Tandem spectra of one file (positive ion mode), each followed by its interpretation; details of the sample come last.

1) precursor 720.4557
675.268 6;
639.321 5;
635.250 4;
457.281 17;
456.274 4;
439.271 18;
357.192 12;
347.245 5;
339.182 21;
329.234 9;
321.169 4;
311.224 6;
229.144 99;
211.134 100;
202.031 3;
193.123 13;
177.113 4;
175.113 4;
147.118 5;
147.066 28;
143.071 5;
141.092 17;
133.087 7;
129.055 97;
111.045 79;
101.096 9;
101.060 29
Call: C36H66NO13+; most likely C36H62O13 as [M+NH4]+. No structure assigned. (p = 0.90). Retention 186 s.
Candidates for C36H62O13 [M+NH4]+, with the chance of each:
  O=C(O)CCCCC(=O)OCCCCCCOC(=O)CCCCC(=O)OCCCCCCOC(=O)CCCCC(=O)OCCCCCCO (in silico) (0.12)
  not listed (0.88)
Peak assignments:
  101.060: C5H9O2+
  101.096: C6H13O+
  111.045: C6H7O2+
  129.055: C6H9O3+
  133.087: C6H13O3+
  141.092: C8H13O2+
  143.071: C7H11O3+
  147.066: C6H11O4+
  147.118: C11H15+
  175.113: C12H15O+
  177.113: C8H17O4+
  193.123: C12H17O2+
  211.134: C12H19O3+
  229.144: C12H21O4+
  311.224: C18H31O4+
  329.234: C18H33O5+
  339.182: C18H27O6+
  347.245: C18H35O6+
  357.192: C18H29O7+
  439.271: C24H39O7+
  457.281: C24H41O8+

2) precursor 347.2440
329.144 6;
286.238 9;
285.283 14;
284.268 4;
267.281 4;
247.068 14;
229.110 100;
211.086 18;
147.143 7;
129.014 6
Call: Composition C18H35O6+; not identified further. A better scan would help confirm this. Much of the strong signal is not assigned to this ion. Retention 189 s.

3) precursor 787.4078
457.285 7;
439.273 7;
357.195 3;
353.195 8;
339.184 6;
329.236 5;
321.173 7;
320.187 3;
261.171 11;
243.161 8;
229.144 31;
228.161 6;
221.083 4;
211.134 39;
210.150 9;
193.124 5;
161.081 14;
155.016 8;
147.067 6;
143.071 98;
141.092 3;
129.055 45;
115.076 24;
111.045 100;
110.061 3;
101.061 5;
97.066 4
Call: Fragments with one fitting formula: 147.067 C7H7N4+, 143.071 C7H11O3+, 129.055 C6H9O3+, 115.076 C6H11O2+, 111.045 C6H7O2+, 101.061 C5H9O2+. Retention 200 s.

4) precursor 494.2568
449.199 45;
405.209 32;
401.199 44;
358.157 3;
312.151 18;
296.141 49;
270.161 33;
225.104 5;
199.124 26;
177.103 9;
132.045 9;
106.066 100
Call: Ion formula probably C30H32N5O2+. (p = 0.51). Retention 188 s.
Peak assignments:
  106.066: C7H8N+
  132.045: C8H6NO+
  177.103: C10H13N2O+
  199.124: C13H15N2+
  225.104: C14H13N2O+
  270.161: C16H20N3O+
  296.141: C17H18N3O2+
  312.151: C21H18N3+
  401.199: C24H25N4O2+
  405.209: C27H25N4+
  449.199: C28H25N4O2+

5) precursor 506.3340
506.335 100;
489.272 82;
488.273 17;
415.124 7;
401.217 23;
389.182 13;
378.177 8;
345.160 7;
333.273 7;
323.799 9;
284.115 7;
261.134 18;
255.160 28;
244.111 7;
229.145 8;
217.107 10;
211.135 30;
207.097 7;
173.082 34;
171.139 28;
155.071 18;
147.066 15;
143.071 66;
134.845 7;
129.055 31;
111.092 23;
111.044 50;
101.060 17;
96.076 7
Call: Fragments with one fitting formula: 171.139 C10H19O2+, 155.071 C8H11O3+, 147.066 C6H11O4+, 143.071 C7H11O3+, 129.055 C6H9O3+, 111.092 C6H11N2+, 111.044 C6H7O2+, 101.060 C5H9O2+. Retention 206 s.

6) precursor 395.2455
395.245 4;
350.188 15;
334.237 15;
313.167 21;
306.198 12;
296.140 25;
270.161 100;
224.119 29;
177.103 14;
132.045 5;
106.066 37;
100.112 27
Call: Neutral losses: C2H7N to 350.188. Tentative formulas, best first: C23H31N4O2+ 0.89. Top candidate: [M+H]+ of C23H30N4O2. Assuming C23H31N4O2+: main product ions: 350.188 C21H24N3O2+, 313.167 C17H21N4O2+, 306.198 C20H24N3+, 296.140 C17H18N3O2+, 270.161 C16H20N3O+, 224.119 C14H14N3+, 177.103 C10H13N2O+, 132.045 C8H6NO+, 106.066 C7H8N+, 100.112 C6H14N+. Retention 204 s.

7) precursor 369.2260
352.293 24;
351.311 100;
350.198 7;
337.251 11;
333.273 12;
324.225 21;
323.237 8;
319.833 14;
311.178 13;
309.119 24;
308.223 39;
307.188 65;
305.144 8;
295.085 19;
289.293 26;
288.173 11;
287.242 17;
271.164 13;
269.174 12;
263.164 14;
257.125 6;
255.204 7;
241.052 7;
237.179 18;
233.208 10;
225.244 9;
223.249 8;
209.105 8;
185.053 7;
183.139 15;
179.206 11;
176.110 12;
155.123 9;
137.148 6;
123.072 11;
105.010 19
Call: Composition C18H34NaO6+; not identified further. This ion alone may not settle the call. Much of the strong signal is not assigned to this ion. Retention 190 s.

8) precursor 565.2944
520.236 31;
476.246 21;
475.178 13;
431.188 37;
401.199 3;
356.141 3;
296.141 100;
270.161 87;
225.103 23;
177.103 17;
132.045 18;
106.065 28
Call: Neutral losses: C2H7N to 520.236. Fragments with one fitting formula: 106.065 C7H8N+. Retention 182 s.

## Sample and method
Organism or sample type: Homo sapiens
Instrument: LTQ Orbitrap Velos
Study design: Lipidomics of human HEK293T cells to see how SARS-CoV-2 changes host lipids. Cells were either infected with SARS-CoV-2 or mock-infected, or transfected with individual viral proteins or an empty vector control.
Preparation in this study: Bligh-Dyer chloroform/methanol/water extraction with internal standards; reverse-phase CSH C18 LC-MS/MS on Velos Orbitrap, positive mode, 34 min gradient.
Treatment: SARS-CoV-2 infection (USA-WA1/2020)
Material: cells
Strain: HEK293T-ACE2
Time: 24 h
Project: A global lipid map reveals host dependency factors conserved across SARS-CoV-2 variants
